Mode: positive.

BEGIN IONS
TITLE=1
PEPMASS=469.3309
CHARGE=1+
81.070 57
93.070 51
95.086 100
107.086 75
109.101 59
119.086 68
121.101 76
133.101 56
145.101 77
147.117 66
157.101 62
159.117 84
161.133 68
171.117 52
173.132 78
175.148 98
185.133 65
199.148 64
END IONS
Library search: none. No formula scored well. Fragments with one fitting formula: 173.132 C13H17+, 161.133 C12H17+, 159.117 C12H15+, 145.101 C11H13+, 121.101 C9H13+, 119.086 C9H11+, 107.086 C8H11+, 95.086 C7H11+. Eluted at 269 s.

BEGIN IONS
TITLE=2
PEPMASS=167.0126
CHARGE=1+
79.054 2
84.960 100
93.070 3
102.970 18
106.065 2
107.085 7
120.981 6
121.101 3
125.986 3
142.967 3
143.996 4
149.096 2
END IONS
Reads as inorganic or metal-containing ion. (p = 0.80). Eluted at 270 s.

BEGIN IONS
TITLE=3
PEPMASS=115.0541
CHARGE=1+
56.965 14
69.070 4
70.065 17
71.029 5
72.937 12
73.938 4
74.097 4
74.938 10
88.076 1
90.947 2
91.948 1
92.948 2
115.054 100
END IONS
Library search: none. No formula scored well. Eluted at 271 s.

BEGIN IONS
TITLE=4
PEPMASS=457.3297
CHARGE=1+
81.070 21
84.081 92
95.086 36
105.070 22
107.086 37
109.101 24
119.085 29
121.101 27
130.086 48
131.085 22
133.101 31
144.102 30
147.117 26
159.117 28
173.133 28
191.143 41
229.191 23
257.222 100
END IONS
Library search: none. No formula scored well. Fragments with one fitting formula: 159.117 C12H15+, 144.102 C7H14NO2+, 133.101 C10H13+, 130.086 C6H12NO2+, 119.085 C9H11+, 107.086 C8H11+, 95.086 C7H11+, 84.081 C5H10N+. Eluted at 271 s.

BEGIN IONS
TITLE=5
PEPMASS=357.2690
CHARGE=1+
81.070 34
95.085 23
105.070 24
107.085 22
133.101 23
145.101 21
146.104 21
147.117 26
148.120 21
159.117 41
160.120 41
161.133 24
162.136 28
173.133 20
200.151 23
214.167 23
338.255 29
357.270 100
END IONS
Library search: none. No formula scored well. Fragments with one fitting formula: 147.117 C11H15+, 145.101 C11H13+, 133.101 C10H13+, 107.085 C8H11+, 105.070 C8H9+, 95.085 C7H11+, 81.070 C6H9+. Eluted at 271 s.

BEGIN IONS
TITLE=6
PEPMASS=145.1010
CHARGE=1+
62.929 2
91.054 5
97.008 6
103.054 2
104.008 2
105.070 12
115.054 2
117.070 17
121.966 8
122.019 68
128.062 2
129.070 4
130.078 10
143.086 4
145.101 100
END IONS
Composition C11H13+; not identified further. Eluted at 272 s.

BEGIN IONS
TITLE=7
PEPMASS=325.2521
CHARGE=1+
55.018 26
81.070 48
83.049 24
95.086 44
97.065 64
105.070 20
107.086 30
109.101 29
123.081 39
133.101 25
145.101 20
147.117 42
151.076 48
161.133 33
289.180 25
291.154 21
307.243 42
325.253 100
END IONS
Tentative composition C23H33O+. A better scan would help confirm this. (p = 0.82). Eluted at 272 s.

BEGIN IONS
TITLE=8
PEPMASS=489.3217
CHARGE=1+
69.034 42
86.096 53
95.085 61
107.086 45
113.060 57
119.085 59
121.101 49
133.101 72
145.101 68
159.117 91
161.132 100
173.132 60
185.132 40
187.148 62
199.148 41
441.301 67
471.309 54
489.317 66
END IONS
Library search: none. Ranked ion formulas (unconfirmed): C30H41N4O2+, score 0.10. Fragments with one fitting formula: 173.132 C13H17+, 161.132 C12H17+, 159.117 C12H15+, 145.101 C11H13+, 133.101 C10H13+, 119.085 C9H11+, 113.060 C6H9O2+, 95.085 C7H11+. Eluted at 273 s.

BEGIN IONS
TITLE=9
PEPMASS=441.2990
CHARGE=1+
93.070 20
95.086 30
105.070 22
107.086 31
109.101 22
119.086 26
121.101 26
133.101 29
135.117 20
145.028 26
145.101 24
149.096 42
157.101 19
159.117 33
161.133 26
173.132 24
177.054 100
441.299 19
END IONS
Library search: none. No formula scored well. Fragments with one fitting formula: 159.117 C12H15+, 149.096 C10H13O+, 145.101 C11H13+, 133.101 C10H13+, 121.101 C9H13+, 119.086 C9H11+, 107.086 C8H11+, 95.086 C7H11+. Eluted at 274 s.

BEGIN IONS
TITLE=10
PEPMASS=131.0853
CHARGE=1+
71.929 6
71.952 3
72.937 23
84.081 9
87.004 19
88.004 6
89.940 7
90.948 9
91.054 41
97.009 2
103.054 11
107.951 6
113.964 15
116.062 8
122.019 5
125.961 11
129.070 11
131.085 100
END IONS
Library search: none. No formula scored well. Precursor loses C2H4 to 103.054. Fragments with one fitting formula: 129.070 C10H9+, 103.054 C8H7+, 91.054 C7H7+. Eluted at 277 s.

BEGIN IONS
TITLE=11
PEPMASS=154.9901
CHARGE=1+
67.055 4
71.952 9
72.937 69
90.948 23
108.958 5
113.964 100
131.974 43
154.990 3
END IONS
Reads as inorganic or metal-containing ion. (p = 0.80). Eluted at 277 s.

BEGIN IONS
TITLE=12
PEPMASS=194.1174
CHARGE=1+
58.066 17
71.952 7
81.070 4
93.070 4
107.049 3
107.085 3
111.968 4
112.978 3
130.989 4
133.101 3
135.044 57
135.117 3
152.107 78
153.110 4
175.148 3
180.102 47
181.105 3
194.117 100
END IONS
Tentative composition C11H16NO2+. (p = 0.74). Eluted at 277 s.

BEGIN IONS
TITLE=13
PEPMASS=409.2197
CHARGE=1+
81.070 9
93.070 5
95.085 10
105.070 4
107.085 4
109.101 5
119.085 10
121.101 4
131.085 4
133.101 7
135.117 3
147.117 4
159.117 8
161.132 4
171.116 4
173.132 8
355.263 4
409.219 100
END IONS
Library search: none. No formula scored well. Fragments with one fitting formula: 173.132 C13H17+, 159.117 C12H15+, 133.101 C10H13+, 119.085 C9H11+, 109.101 C8H13+, 95.085 C7H11+, 93.070 C7H9+, 81.070 C6H9+. Eluted at 277 s.

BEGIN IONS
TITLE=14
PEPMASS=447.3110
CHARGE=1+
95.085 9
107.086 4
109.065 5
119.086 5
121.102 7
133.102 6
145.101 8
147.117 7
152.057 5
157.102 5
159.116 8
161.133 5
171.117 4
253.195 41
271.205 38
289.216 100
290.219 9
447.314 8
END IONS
Likely formula C27H42O5 ([M+H]+, ion C27H43O5+). (p = 0.85). Eluted at 278 s.

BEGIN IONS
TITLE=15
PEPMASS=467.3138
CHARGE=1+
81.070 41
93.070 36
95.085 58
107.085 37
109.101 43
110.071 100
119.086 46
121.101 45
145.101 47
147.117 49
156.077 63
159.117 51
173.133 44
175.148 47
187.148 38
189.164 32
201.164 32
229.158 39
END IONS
Composition C30H43O4+; not identified further. A better scan would help confirm this. (p = 0.97). Eluted at 279 s.

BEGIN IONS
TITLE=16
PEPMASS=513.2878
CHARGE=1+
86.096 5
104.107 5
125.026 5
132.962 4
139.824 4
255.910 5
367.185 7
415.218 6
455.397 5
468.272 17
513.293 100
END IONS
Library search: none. No formula scored well. Fragments with one fitting formula: 104.107 C5H14NO+, 86.096 C5H12N+. Eluted at 279 s.

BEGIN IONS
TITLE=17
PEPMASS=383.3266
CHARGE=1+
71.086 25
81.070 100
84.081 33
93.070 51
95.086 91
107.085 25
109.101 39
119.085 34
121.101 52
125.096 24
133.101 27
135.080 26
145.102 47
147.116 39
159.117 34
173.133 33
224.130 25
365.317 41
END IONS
Likely formula C22H42N2O3 ([M+H]+, ion C22H43N2O3+). A better scan would help confirm this. (p = 0.87). Eluted at 280 s.

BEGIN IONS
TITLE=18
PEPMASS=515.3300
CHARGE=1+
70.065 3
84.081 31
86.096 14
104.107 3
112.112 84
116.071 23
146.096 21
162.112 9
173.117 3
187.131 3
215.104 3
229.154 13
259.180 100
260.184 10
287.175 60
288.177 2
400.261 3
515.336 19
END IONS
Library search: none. Ranked ion formulas (unconfirmed): C30H47N2O3S+, score 0.20. Fragments with one fitting formula: 162.112 C7H16NO3+, 146.096 C10H12N+, 116.071 C5H10NO2+, 112.112 C7H14N+, 86.096 C5H12N+, 84.081 C5H10N+. Eluted at 280 s.

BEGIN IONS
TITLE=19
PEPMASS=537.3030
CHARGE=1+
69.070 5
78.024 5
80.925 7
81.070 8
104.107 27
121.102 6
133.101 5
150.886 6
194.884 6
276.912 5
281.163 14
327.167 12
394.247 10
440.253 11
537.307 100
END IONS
Likely formula C28H42N4O5 ([M+Na]+, ion C28H42N4NaO5+). This ion alone may not settle the call. (p = 0.80). Eluted at 280 s.

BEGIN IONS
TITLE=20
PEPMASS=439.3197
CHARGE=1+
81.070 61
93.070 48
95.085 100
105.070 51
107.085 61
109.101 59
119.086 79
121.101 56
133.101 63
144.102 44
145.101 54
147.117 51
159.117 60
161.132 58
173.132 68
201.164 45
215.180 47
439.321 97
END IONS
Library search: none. No formula scored well. Fragments with one fitting formula: 173.132 C13H17+, 159.117 C12H15+, 133.101 C10H13+, 119.086 C9H11+, 109.101 C8H13+, 107.085 C8H11+, 95.085 C7H11+, 81.070 C6H9+. Eluted at 282 s.

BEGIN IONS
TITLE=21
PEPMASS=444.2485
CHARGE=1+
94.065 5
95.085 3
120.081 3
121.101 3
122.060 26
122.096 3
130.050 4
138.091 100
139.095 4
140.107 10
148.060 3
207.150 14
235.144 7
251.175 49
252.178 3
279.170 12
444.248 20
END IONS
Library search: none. Ranked ion formulas (unconfirmed): C24H34N3O5+, score 0.75. Top candidate: [M+H]+ of C24H33N3O5. Fragments with one fitting formula: 140.107 C8H14NO+, 138.091 C8H12NO+, 122.060 C7H8NO+, 94.065 C6H8N+. Eluted at 283 s.

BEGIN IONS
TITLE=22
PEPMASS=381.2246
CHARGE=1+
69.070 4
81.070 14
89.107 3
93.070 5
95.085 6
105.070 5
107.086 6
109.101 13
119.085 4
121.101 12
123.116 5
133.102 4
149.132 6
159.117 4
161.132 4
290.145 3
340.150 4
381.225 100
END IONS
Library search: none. No formula scored well. Fragments with one fitting formula: 149.132 C11H17+, 123.116 C9H15+, 121.101 C9H13+, 109.101 C8H13+, 107.086 C8H11+, 95.085 C7H11+, 93.070 C7H9+, 81.070 C6H9+. Eluted at 285 s.

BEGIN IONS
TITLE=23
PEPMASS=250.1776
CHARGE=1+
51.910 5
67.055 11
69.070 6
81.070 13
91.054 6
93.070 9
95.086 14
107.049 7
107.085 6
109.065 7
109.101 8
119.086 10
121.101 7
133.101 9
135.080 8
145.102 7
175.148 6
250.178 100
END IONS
Likely formula C13H25NO2 ([M+Na]+, ion C13H25NNaO2+). This ion alone may not settle the call. (p = 0.79). Eluted at 286 s.

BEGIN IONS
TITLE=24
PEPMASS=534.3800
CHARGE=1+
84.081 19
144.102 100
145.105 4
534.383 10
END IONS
Tentative composition C31H52NO6+. A better scan would help confirm this. (p = 0.71). Eluted at 287 s.

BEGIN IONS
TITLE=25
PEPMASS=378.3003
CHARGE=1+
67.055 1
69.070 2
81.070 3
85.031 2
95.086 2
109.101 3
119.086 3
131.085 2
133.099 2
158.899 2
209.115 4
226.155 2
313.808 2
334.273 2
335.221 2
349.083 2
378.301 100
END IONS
Tentative composition C23H40NO3+. (p = 0.70). Eluted at 287 s.

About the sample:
Species: Mus musculus
MS platform: Q Exactive
Method: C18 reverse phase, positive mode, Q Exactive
Sleep: ad libitum
Strain: C57BL/6N
Treatment: MV
Extract: methanol-water (1:1)
Material: stool
Time: pre sleep deprivation
Latitude and longitude as deposited: 42.06 N, 87.67 W
Study: ONR Primary - Stool
Accession: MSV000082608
